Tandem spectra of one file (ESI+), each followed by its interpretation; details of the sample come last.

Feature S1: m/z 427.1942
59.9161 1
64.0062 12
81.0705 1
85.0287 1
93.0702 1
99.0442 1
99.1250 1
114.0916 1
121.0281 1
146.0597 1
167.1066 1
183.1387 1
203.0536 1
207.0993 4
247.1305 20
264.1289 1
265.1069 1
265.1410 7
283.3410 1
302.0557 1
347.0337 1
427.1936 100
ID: Fragments with one fitting formula: 114.0916 C6H12NO+, 85.0287 C4H5O2+. Formula: undetermined. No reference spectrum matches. RT = 1.9 min

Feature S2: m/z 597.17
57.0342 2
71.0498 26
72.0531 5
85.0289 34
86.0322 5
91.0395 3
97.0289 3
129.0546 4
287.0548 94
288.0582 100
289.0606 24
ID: Fragments with one fitting formula: 85.0289 C4H5O2+, 71.0498 C4H7O+. Formula: undetermined. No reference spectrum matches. RT = 1.9 min

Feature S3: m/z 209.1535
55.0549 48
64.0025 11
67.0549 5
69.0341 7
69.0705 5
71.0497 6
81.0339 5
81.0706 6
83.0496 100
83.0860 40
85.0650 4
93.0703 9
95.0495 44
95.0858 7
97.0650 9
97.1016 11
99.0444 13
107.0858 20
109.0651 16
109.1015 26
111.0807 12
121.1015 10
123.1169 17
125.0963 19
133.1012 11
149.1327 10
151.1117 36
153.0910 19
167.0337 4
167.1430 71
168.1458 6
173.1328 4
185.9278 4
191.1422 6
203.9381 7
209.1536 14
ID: Fragments with one fitting formula: 167.1430 C11H19O+, 151.1117 C10H15O+, 149.1327 C11H17+, 125.0963 C8H13O+, 123.1169 C9H15+, 111.0807 C7H11O+, 109.1015 C8H13+, 109.0651 C7H9O+, 107.0858 C8H11+, 99.0444 C5H7O2+, 97.1016 C7H13+, 97.0650 C6H9O+, 95.0858 C7H11+, 95.0495 C6H7O+, 93.0703 C7H9+, 83.0860 C6H11+, 83.0496 C5H7O+, 81.0706 C6H9+, 71.0497 C4H7O+, 69.0341 C4H5O+. Formula: undetermined. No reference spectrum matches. RT = 1.9 min

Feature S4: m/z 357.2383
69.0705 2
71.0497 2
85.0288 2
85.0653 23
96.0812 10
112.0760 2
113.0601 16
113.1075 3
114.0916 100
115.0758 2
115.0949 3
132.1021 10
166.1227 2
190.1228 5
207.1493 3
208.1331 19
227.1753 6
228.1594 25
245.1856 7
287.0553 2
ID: Fragments with one fitting formula: 132.1021 C6H14NO2+, 114.0916 C6H12NO+, 113.0601 C6H9O2+, 96.0812 C6H10N+, 85.0653 C5H9O+. Formula: undetermined. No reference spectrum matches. RT = 2.0 min

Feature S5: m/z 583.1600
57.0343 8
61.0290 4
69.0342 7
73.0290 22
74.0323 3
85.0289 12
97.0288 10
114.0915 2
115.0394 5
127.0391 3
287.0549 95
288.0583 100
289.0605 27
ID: Fragments with one fitting formula: 97.0288 C5H5O2+, 85.0289 C4H5O2+, 73.0290 C3H5O2+, 69.0342 C4H5O+. Formula: undetermined. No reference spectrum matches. RT = 2.0 min

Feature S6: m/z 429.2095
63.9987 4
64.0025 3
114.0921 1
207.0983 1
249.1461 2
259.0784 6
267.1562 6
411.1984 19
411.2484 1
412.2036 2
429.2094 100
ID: Formula: undetermined. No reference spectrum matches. RT = 2.0 min

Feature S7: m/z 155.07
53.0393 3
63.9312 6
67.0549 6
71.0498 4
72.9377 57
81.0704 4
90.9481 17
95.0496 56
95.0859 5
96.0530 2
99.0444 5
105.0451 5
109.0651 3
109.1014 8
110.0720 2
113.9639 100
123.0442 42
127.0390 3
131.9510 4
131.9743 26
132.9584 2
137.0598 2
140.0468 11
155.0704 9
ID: Fragments with one fitting formula: 123.0442 C7H7O2+, 95.0859 C7H11+, 95.0496 C6H7O+, 67.0549 C5H7+. Formula: undetermined. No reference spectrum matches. RT = 2.0 min

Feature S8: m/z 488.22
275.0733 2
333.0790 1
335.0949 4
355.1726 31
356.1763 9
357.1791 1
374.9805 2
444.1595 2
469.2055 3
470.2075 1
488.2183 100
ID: Likely formula C21H36O11 ([M+Na]+, ion C21H36NaO11+). What was isolated is the M+1 isotope of that ion. (p = 0.71). RT = 2.0 min

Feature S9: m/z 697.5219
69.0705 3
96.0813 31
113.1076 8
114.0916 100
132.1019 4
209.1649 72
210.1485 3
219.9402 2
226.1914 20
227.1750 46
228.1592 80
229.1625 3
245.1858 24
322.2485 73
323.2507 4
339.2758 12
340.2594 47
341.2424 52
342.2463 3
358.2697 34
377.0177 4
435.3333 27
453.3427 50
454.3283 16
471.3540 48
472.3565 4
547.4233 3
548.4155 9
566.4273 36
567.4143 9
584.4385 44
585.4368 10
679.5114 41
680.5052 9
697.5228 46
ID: Fragments with one fitting formula: 114.0916 C6H12NO+, 113.1076 C6H13N2+, 96.0813 C6H10N+. Formula: undetermined. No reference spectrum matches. RT = 2.0 min

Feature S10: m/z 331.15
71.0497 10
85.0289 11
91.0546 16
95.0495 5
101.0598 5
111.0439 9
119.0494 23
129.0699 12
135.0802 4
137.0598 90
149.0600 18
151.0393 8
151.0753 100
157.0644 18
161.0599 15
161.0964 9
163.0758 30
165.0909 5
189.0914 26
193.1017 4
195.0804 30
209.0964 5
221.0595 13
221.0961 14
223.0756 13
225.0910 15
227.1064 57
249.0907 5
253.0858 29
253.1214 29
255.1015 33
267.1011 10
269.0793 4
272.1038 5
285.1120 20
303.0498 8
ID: Fragments with one fitting formula: 129.0699 C10H9+, 111.0439 C6H7O2+, 95.0495 C6H7O+, 91.0546 C7H7+, 85.0289 C4H5O2+, 71.0497 C4H7O+. Commonly read as 91.0546 (benzyl or tropylium), though other structures fit. Formula: undetermined. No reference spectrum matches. RT = 2.0 min

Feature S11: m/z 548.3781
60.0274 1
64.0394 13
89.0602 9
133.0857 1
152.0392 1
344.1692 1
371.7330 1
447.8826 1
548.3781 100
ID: Fragments with one fitting formula: 89.0602 C4H9O2+. Commonly read as 89.0602 (polyethylene glycol unit), though other structures fit. Formula: undetermined. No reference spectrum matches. RT = 2.0 min

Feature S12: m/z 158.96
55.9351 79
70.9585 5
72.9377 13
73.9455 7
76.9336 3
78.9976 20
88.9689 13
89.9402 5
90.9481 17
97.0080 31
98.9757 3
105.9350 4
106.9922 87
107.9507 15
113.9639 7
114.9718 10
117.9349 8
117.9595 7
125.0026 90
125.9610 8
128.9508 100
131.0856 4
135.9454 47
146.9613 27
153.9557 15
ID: Likely inorganic or metal-containing ion. (p = 0.80). RT = 2.1 min

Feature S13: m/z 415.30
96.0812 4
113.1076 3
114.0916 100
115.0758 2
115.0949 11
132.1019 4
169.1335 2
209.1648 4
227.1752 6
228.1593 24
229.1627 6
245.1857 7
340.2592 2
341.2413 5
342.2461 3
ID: Fragments with one fitting formula: 114.0916 C6H12NO+. Formula: undetermined. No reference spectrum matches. RT = 2.1 min

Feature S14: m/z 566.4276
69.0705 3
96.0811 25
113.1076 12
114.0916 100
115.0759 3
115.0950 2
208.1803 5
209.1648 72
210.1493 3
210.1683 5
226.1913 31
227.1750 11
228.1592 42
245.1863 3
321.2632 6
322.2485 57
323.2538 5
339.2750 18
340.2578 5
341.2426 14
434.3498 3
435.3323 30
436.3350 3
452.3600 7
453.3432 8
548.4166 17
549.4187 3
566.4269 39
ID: Fragments with one fitting formula: 114.0916 C6H12NO+, 113.1076 C6H13N2+, 96.0811 C6H10N+. Formula: undetermined. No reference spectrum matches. RT = 2.1 min

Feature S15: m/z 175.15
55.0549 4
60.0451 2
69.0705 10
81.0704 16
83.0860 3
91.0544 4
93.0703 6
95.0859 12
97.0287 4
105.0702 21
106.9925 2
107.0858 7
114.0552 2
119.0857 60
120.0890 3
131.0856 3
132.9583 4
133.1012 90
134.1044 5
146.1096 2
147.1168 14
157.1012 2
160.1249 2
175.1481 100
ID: Fragments with one fitting formula: 147.1168 C11H15+, 119.0857 C9H11+, 107.0858 C8H11+, 105.0702 C8H9+, 95.0859 C7H11+, 93.0703 C7H9+, 81.0704 C6H9+, 69.0705 C5H9+. Formula: undetermined. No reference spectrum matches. RT = 2.1 min

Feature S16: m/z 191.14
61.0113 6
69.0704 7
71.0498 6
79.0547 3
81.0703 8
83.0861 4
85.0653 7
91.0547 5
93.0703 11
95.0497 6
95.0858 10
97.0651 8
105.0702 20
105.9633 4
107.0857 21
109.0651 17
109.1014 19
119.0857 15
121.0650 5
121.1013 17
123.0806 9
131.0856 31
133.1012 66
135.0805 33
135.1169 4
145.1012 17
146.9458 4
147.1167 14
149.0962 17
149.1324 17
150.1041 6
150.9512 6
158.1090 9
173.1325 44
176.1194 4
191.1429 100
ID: Fragments with one fitting formula: 149.1324 C11H17+, 147.1167 C11H15+, 145.1012 C11H13+, 135.1169 C10H15+, 131.0856 C10H11+, 119.0857 C9H11+, 109.1014 C8H13+, 97.0651 C6H9O+, 95.0858 C7H11+, 85.0653 C5H9O+, 83.0861 C6H11+, 81.0703 C6H9+, 71.0498 C4H7O+, 69.0704 C5H9+. Formula: undetermined. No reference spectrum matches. RT = 2.1 min

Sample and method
Source: Euphorbiaceae
MS platform: Q-Exactive Plus
Preparation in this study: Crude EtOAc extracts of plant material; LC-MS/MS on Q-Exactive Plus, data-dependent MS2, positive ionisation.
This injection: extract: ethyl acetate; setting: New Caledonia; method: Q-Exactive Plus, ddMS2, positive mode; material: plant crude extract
Project: New Caledonian Euphorbiaceae part2
